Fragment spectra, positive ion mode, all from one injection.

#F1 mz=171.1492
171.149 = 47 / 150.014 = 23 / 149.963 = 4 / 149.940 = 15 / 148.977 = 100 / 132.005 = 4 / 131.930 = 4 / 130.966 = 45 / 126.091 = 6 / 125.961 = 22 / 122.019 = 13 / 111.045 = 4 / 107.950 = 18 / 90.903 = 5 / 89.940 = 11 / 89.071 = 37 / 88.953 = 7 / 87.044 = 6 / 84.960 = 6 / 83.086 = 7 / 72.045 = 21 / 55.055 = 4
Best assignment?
Ion formula probably C9H19N2O+. A better scan would help confirm this. Much of the strong signal is not assigned to this ion. Retention time: 69 s.

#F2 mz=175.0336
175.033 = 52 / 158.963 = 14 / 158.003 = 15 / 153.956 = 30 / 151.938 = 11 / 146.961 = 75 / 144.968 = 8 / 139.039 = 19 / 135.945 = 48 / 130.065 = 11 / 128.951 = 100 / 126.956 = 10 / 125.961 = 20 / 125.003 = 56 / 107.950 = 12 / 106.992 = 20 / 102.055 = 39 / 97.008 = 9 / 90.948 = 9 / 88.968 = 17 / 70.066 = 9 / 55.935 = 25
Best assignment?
No confident match or formula. Retention time: 70 s.

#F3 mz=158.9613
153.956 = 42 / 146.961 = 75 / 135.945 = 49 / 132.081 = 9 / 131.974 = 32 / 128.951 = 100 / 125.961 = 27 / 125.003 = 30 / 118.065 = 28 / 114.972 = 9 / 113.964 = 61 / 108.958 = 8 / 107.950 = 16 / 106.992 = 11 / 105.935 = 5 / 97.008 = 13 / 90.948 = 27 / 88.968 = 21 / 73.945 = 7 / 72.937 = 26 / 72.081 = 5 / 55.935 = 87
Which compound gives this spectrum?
Likely inorganic or metal-containing ion. (p = 0.80). Retention time: 71 s.

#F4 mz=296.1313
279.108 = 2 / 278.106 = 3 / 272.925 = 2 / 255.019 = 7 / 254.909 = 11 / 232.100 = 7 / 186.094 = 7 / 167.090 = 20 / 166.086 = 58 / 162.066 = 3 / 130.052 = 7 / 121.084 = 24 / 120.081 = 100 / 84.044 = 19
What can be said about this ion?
Tentative formulas, best first: C15H22NO3S+ (55% of fragment height). Top candidate: [M+H]+ of C15H21NO3S. Under C15H22NO3S+: fragment formulas: 232.100 C10H18NO3S+, 186.094 C9H16NOS+, 166.086 C9H12NO2+, 120.081 C8H10N+, 84.044 C4H6NO+. Retention time: 73 s.

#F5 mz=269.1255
251.203 = 7 / 210.053 = 100 C11H9NNaO2+ (C3H9N lost) / 183.063 = 6 / 182.058 = 77 C10H9NNaO+ (C4H9NO lost) / 161.050 = 8 / 160.008 = 8 / 158.013 = 25 / 141.997 = 10 / 140.002 = 32 / 139.990 = 10 / 135.009 = 11 / 134.014 = 9 / 116.986 = 6 / 113.965 = 7 / 109.101 = 7 C8H13+ / 97.102 = 9 C7H13+ / 95.086 = 9 C7H11+ / 83.086 = 6 C6H11+ / 81.071 = 9 C6H9+ / 69.070 = 7 C5H9+ / 57.070 = 11 C4H9+ / 56.965 = 8
Best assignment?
[M+Na]+ of C14H18N2O2, probably Hypaphorine, C[N+](C)(C)C(Cc1c[nH]c2ccccc12)C(=O)O. A better scan would help confirm this. (p = 0.74). Retention time: 73 s.
Candidates, with the chance of each: Hypaphorine, C[N+](C)(C)C(Cc1c[nH]c2ccccc12)C(=O)O as [M+Na]+: 0.74; 3-(1H-indol-3-yl)-2-(propylamino)propanoic acid, CCCNC(Cc1c[nH]c2ccccc12)C(=O)O as [M+Na]+: 0.05; something else: 0.21

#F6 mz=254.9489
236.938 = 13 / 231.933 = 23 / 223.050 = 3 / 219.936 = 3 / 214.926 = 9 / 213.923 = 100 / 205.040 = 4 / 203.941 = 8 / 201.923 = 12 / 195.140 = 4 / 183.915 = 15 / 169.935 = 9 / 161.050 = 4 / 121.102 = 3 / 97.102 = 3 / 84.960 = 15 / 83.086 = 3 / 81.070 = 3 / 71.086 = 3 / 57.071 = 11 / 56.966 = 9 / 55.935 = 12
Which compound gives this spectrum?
Likely inorganic or metal-containing ion. (p = 0.80). Retention time: 74 s.

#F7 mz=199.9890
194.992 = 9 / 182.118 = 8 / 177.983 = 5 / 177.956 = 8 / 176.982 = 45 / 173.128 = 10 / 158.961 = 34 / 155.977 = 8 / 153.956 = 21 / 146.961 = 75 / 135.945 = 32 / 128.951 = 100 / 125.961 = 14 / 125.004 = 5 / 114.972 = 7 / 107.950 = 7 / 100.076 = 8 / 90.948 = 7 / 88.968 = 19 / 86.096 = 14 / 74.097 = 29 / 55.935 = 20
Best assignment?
Likely inorganic or metal-containing ion. (p = 0.80). Retention time: 75 s.

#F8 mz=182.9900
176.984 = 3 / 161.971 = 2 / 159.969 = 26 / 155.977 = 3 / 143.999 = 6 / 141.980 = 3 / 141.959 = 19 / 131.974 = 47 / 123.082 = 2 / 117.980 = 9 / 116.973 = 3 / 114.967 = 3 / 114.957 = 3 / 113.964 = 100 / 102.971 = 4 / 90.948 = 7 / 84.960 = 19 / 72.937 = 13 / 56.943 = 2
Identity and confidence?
Likely inorganic or metal-containing ion. (p = 0.80). Retention time: 76 s.

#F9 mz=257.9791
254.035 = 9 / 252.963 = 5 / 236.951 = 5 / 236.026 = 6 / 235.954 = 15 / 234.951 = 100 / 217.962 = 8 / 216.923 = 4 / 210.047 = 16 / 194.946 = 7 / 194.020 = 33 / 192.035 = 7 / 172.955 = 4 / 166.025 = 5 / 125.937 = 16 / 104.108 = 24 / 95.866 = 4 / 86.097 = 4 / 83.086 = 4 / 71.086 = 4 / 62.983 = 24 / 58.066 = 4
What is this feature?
Mass differences fit C5H8O4 to 125.937. Retention time: 76 s.

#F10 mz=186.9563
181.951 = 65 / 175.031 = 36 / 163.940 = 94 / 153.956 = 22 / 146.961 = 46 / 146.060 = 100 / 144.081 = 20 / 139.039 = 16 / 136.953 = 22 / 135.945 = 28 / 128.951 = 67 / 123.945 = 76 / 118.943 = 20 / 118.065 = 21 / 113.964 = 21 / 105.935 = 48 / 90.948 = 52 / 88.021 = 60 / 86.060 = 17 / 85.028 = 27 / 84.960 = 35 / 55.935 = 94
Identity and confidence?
Likely inorganic or metal-containing ion. (p = 0.80). Retention time: 77 s.

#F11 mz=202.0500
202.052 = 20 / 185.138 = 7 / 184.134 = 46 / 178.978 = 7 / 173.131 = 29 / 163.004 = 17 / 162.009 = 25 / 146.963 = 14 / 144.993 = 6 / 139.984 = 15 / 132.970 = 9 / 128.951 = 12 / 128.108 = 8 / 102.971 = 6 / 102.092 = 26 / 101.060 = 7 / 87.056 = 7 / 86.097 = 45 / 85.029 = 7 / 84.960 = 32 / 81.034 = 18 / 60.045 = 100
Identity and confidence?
Fragments with one fitting formula: 87.056 C3H7N2O+, 85.029 C4H5O2+, 81.034 C5H5O+, 60.045 C2H6NO+. Retention time: 77 s.

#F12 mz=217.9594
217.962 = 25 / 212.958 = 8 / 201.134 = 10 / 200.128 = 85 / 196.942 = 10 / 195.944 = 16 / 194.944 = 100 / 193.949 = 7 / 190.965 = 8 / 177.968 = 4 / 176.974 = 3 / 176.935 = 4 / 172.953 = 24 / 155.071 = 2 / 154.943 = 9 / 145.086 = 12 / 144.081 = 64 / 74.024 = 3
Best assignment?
Likely inorganic or metal-containing ion. (p = 0.80). Retention time: 78 s.

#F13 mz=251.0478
251.048 = 67 C11H11N2O3S+ (precursor) / 234.955 = 26 / 228.916 = 8 / 227.957 = 13 / 226.956 = 20 / 218.932 = 8 / 211.930 = 32 / 209.946 = 7 / 206.121 = 11 / 205.045 = 25 / 203.940 = 12 / 200.921 = 9 / 178.033 = 15 / 161.050 = 10 / 148.060 = 10 / 147.055 = 100 C8H7N2O+ / 146.097 = 8 / 139.983 = 9 / 120.044 = 54 C7H6NO+ / 116.967 = 14 / 104.108 = 8 / 88.039 = 77 C3H6NO2+
Annotation?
Ion formula probably C11H11N2O3S+. (p = 0.65). Retention time: 78 s.
Candidates for C11H10N2O3S [M+H]+, with the chance of each: O=C(O)C1CSC(c2nc3ccccc3o2)N1 (in silico): 0.09; O=C(O)C1CSC2Nc3ccccc3C(=O)N21 (in silico): 0.05; something else: 0.86

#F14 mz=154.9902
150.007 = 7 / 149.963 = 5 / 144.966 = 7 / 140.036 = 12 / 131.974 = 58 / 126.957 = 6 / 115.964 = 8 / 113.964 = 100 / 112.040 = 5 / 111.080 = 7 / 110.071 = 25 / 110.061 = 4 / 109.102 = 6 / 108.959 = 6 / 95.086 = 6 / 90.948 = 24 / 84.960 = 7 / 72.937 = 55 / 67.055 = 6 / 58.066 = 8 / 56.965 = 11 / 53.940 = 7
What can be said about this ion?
Likely iron adduct ion: FeC4H7N2O+. (p = 0.95). Retention time: 79 s.

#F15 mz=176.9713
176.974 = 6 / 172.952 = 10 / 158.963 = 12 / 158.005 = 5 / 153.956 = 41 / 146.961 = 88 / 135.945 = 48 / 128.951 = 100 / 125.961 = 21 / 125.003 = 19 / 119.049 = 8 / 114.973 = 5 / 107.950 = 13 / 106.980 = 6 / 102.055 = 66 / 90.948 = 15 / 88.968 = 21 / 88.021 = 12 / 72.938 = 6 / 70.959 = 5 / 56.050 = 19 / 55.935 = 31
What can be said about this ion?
Likely inorganic or metal-containing ion. (p = 0.80). Retention time: 80 s.

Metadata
Sample origin: Homo sapiens
Mass spectrometer: Q Exactive
Preparation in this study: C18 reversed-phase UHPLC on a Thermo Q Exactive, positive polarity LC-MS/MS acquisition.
Method: C18 RP-UHPLC, positive mode, Q Exactive
Material: blood plasma
Title: ONR HumanStudy
